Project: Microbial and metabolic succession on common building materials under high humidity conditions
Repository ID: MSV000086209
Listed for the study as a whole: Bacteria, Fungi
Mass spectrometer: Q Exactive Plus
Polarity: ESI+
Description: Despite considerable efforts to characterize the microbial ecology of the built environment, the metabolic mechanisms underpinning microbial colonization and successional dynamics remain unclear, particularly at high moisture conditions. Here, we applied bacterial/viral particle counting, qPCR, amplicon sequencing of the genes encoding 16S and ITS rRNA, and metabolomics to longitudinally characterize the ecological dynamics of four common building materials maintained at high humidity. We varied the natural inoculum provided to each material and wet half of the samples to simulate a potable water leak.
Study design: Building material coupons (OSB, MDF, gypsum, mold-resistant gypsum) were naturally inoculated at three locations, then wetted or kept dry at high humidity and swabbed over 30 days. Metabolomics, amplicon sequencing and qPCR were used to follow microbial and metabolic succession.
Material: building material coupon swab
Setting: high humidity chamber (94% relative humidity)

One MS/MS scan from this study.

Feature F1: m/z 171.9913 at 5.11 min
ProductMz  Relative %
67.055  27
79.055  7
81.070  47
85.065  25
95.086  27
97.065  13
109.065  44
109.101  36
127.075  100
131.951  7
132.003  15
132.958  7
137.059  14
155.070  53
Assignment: Formula: undetermined. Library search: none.
